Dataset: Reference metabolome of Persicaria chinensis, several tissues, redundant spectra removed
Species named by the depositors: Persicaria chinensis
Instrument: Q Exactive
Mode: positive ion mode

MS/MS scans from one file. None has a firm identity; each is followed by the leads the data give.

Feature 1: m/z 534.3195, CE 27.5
MAIN PEAKS (> 15 %):
60.082 [C3H10N+],86.097 [C5H12N+],104.107 [C5H14NO+],125.000 [C2H6O4P+],184.074 [C5H15NO4P+],516.308 [C26H47NO7P+ (loss of H2O)]
OTHER PEAKS (≤ 15 %):
67.055,71.074,98.985 [H4O4P+],498.299 [C26H45NO6P+ (loss of 2 H2O)]
Assignment: Probably PC 18:2, C26H48NO8P, as [M+H]+. Estimated probability 0.86.

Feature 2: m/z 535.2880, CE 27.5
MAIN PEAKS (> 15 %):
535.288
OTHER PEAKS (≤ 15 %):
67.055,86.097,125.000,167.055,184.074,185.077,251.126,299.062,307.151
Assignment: Fragments with one fitting formula: 86.097 C5H12N+. No confident formula. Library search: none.

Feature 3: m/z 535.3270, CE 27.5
MAIN PEAKS (> 15 %):
67.055 [C5H7+],79.055 [C6H7+],81.034 [C5H5O+],81.071 [C6H9+],95.050 [C6H7O+],139.039 [C7H7O3+],299.062,463.284 [C30H39O4+ (loss of H8O4)],481.295 [C30H41O5+ (loss of 3 H2O)],499.305 [C30H43O6+ (loss of 2 H2O)]
Assignment: C30H47O8+; most likely C30H46O8 as [M+H]+. No structure assigned. Estimated probability 0.85.

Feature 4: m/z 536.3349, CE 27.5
MAIN PEAKS (> 15 %):
86.097 [C5H12N+],125.000 [C2H6O4P+],184.074 [C5H15NO4P+]
OTHER PEAKS (≤ 15 %):
60.082 [C3H10N+],71.074,98.985,104.107,299.061,518.324
Assignment: C26H51NO8P+; most likely C26H50NO8P as [M+H]+. No structure assigned. Estimated probability 0.97.

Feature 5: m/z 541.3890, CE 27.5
MAIN PEAKS (> 15 %):
67.055 [C5H7+],79.055 [C6H7+],81.071 [C6H9+],91.055 [C7H7+],93.070 [C7H9+],95.086 [C7H11+],105.070 [C8H9+],107.086 [C8H11+],119.086 [C9H11+],541.390 [precursor]
Assignment: Best ion formula, uncertain: C34H53O5+.

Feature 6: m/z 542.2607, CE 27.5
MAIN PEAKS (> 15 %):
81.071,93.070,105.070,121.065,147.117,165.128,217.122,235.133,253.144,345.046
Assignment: Fragments with one fitting formula: 165.128 C11H17O+, 147.117 C11H15+, 121.065 C8H9O+, 105.070 C8H9+, 93.070 C7H9+. Candidate ion formulas, none certain: C26H40NO11+ (score 0.45, explains 83%). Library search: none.

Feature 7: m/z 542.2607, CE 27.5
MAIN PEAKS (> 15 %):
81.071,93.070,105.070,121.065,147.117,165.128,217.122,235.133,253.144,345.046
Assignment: Fragments with one fitting formula: 165.128 C11H17O+, 147.117 C11H15+, 121.065 C8H9O+, 105.070 C8H9+, 93.070 C7H9+. Candidate ion formulas, none certain: C26H40NO11+ (score 0.45, explains 83%). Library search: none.

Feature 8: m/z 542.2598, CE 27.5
MAIN PEAKS (> 15 %):
105.034 [C7H5O+],117.070 [C9H9+],133.065 [C9H9O+],137.060 [C8H9O2+],153.018 [C7H5O4+],163.076 [C10H11O2+],179.070 [C10H11O3+],227.055 [C10H11O6+]
OTHER PEAKS (≤ 15 %):
91.055 [C7H7+],327.159
Assignment: C26H40NO11+; most likely C26H36O11 as [M+NH4]+. No structure assigned. Estimated probability 0.90.
Possible structures for C26H36O11 [M+NH4]+ (probability): Secoisolariciresinol monoglucoside, COc1cc(CC(CO)C(COC2OC(CO)C(O)C(O)C2O)Cc2ccc(O)c(OC)c2)ccc1O (0.38); COc1cc(CC(CO)C(CO)Cc2ccc(OC3OC(CO)C(O)C(O)C3O)c(OC)c2)ccc1O (0.04); other (0.58)

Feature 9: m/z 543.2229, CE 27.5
MAIN PEAKS (> 15 %):
123.044 [C7H7O2+],139.039 [C7H7O3+],273.076 [C15H13O5+]
OTHER PEAKS (≤ 15 %):
95.050,111.044,147.044 [C9H7O2+],151.039 [C8H7O3+],217.123,235.133
Assignment: Best ion formula, uncertain: C29H35O10+. Estimated probability 0.88.

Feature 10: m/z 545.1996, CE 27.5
MAIN PEAKS (> 15 %):
545.200 [precursor]
OTHER PEAKS (≤ 15 %):
91.055 [C7H7+],119.050 [C8H7O+],147.044 [C9H7O2+],153.018 [C7H5O4+],178.051,351.141 [C16H24NaO7+ (loss of C10H10O4)]
Assignment: Best ion formula, uncertain: C26H34NaO11+. Estimated probability 0.86.

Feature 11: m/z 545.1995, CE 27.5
MAIN PEAKS (> 15 %):
545.199 [precursor]
OTHER PEAKS (≤ 15 %):
123.044 [C7H7O2+],139.039 [C7H7O3+],230.979
Assignment: Best ion formula, uncertain: C26H34NaO11+. Estimated probability 0.73.

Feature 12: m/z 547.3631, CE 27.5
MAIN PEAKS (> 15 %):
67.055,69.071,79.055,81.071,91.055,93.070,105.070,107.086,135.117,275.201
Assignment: Fragments with one fitting formula: 135.117 C10H15+, 107.086 C8H11+, 105.070 C8H9+, 93.070 C7H9+, 91.055 C7H7+. No confident formula. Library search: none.

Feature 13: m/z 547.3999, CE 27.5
MAIN PEAKS (> 15 %):
55.055 [C4H7+],67.055 [C5H7+],79.055 [C6H7+],81.034 [C5H5O+],81.071 [C6H9+],91.055 [C7H7+],93.070 [C7H9+],95.086 [C7H11+],529.389 [C33H53O5+ (loss of H2O)],547.399 [precursor]
Assignment: Best ion formula, uncertain: C33H55O6+. Estimated probability 0.85.

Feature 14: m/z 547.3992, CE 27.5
MAIN PEAKS (> 15 %):
67.055 [C5H7+],79.055 [C6H7+],81.071 [C6H9+],91.055 [C7H7+],93.070 [C7H9+],95.086 [C7H11+],105.070 [C8H9+],107.086 [C8H11+],121.101 [C9H13+],529.389 [C33H53O5+ (loss of H2O)]
Assignment: Best ion formula, uncertain: C33H55O6+. Estimated probability 0.85.

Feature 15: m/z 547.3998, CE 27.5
MAIN PEAKS (> 15 %):
55.055 [C4H7+],67.055 [C5H7+],79.055 [C6H7+],81.071 [C6H9+],91.055 [C7H7+],93.070 [C7H9+],95.086 [C7H11+],109.102 [C8H13+],529.390 [C33H53O5+ (loss of H2O)],547.401 [precursor]
Assignment: Best ion formula, uncertain: C33H55O6+. Estimated probability 0.85.
